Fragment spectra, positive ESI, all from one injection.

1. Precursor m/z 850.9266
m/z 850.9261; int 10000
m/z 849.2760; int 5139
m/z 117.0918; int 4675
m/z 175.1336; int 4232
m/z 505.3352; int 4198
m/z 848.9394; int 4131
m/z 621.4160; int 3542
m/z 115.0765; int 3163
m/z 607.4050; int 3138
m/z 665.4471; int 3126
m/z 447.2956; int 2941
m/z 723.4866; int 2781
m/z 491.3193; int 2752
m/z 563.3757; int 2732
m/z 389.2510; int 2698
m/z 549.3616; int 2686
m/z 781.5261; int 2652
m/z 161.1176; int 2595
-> Fragments with one fitting formula: 117.0918 C6H13O2+. Formula: undetermined. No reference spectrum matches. tR 9.9 min.

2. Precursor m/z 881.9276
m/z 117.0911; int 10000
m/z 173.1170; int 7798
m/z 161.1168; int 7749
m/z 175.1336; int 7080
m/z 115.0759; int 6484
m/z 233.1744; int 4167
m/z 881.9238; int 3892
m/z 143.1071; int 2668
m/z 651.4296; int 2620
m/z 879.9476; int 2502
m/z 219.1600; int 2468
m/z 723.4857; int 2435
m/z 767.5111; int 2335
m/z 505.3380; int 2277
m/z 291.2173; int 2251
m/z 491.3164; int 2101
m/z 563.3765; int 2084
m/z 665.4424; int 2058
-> Fragments with one fitting formula: 143.1071 C8H15O2+, 115.0759 C6H11O2+. Formula: undetermined. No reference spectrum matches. tR 9.9 min.

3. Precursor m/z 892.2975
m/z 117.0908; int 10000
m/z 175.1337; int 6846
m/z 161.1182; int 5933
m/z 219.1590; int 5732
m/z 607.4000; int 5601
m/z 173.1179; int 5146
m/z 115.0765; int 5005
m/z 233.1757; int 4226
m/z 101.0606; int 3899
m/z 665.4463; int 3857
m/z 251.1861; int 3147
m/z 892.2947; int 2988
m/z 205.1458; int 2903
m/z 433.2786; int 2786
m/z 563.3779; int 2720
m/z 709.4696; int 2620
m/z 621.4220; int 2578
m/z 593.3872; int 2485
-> Fragments with one fitting formula: 101.0606 C5H9O2+. Formula: undetermined. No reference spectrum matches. tR 9.9 min.

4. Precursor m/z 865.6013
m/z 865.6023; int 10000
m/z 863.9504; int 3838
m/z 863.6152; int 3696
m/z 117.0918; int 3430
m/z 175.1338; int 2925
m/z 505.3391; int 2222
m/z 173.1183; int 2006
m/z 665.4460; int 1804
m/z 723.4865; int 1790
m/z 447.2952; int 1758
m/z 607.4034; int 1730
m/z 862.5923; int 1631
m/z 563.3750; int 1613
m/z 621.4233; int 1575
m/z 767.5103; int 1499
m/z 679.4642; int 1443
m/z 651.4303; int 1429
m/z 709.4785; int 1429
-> Fragments with one fitting formula: 117.0918 C6H13O2+. Formula: undetermined. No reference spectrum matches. tR 10.0 min.

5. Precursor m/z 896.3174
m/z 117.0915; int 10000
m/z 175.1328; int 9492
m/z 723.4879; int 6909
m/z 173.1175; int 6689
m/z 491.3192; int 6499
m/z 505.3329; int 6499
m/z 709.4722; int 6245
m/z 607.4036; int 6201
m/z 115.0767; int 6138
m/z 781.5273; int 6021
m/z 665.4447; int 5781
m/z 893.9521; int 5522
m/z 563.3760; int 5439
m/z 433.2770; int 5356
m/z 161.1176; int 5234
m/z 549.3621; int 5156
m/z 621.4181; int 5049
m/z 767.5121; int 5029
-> Fragments with one fitting formula: 117.0915 C6H13O2+. Formula: undetermined. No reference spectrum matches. tR 10.0 min.

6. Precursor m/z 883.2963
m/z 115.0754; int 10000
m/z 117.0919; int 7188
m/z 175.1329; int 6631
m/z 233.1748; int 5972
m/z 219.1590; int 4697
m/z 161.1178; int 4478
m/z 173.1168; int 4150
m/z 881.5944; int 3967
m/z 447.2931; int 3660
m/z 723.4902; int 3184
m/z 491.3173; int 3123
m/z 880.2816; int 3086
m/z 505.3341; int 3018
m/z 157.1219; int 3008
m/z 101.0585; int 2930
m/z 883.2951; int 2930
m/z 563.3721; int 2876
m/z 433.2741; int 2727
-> Fragments with one fitting formula: 117.0919 C6H13O2+. Formula: undetermined. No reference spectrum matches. tR 10.0 min.

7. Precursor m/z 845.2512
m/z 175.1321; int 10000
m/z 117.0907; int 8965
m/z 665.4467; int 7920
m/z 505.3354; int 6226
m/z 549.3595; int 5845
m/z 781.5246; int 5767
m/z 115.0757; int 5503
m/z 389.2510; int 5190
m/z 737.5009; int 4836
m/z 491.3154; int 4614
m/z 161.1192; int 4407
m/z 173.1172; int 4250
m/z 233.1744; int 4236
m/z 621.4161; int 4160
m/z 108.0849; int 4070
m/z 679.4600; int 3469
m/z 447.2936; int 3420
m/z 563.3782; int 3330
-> Fragments with one fitting formula: 115.0757 C6H11O2+. Formula: undetermined. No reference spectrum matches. tR 10.1 min.

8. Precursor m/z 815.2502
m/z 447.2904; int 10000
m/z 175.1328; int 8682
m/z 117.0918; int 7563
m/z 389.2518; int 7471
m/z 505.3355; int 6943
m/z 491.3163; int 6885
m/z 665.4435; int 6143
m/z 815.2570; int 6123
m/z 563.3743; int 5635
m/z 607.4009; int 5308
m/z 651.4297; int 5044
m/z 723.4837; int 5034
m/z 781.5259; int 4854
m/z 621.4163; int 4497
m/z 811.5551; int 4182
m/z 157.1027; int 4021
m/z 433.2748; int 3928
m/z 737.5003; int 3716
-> Fragments with one fitting formula: 117.0918 C6H13O2+. Formula: undetermined. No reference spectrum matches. tR 10.1 min.

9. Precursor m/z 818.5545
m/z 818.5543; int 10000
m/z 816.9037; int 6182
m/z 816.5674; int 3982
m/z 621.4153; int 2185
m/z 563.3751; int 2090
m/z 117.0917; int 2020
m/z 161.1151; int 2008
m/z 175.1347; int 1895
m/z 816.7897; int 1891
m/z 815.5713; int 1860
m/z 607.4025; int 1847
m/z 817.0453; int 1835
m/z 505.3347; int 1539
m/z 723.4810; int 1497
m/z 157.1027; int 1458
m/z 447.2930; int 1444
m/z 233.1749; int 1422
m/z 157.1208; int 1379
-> Fragments with one fitting formula: 117.0917 C6H13O2+. Formula: undetermined. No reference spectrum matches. tR 10.2 min.

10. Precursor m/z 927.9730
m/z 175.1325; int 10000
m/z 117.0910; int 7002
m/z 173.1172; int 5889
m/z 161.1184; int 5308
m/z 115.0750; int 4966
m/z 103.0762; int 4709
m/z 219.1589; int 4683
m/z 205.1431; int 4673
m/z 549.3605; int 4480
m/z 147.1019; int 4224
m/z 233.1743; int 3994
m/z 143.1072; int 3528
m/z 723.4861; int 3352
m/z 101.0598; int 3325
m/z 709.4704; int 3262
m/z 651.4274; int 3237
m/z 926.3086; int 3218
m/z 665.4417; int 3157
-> Fragments with one fitting formula: 147.1019 C7H15O3+, 143.1072 C8H15O2+, 103.0762 C5H11O2+. Formula: undetermined. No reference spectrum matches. tR 10.2 min.

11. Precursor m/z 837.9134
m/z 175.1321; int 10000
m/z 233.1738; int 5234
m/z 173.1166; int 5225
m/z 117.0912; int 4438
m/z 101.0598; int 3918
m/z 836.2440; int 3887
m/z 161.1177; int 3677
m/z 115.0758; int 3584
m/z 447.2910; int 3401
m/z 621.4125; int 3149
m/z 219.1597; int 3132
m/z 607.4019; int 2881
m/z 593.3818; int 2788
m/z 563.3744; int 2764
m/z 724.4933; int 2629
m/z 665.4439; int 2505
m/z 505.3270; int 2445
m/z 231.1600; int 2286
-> Fragments with one fitting formula: 115.0758 C6H11O2+. Formula: undetermined. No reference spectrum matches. tR 10.3 min.

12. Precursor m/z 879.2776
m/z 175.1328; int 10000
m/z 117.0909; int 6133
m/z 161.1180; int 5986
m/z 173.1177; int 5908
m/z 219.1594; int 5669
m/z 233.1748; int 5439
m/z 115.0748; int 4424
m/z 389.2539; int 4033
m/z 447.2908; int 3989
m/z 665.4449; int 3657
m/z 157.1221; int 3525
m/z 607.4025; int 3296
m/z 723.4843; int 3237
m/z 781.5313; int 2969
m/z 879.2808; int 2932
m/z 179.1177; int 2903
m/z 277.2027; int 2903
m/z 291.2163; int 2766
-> Formula: undetermined. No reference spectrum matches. tR 10.3 min.

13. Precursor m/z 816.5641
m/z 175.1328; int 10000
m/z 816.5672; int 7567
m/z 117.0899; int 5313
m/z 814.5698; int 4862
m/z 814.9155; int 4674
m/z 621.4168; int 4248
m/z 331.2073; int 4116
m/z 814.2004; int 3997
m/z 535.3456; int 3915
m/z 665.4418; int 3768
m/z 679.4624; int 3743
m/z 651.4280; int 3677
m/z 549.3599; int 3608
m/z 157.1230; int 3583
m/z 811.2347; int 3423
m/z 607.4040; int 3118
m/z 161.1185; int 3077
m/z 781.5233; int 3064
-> Losses from the precursor: H2O + NH3 to 781.5233. Fragments with one fitting formula: 157.1230 C9H17O2+. Formula: undetermined. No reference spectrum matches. tR 10.4 min.

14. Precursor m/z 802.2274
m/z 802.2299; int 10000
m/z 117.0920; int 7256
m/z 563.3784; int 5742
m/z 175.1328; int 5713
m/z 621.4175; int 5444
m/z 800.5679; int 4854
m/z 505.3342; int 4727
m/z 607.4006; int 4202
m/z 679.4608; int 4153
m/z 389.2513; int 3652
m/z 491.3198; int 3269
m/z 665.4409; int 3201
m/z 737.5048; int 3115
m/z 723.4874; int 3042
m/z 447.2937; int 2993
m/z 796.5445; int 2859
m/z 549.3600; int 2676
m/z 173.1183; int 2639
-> Fragments with one fitting formula: 117.0920 C6H13O2+. Formula: undetermined. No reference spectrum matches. tR 10.4 min.

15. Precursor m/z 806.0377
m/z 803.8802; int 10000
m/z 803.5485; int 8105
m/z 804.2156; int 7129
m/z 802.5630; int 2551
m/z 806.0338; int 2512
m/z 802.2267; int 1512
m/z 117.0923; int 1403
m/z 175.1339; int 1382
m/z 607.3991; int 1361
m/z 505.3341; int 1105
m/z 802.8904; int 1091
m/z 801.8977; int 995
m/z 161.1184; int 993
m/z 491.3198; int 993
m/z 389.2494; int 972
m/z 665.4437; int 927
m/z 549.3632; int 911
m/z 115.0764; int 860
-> Fragments with one fitting formula: 115.0764 C6H11O2+. Formula: undetermined. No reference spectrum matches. tR 10.4 min.

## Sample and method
Species: Cyanobacteria
Instrument: maXis
Project: Cyanobacteria Plate 32 33 34
Tags: cyanobacterial extracts
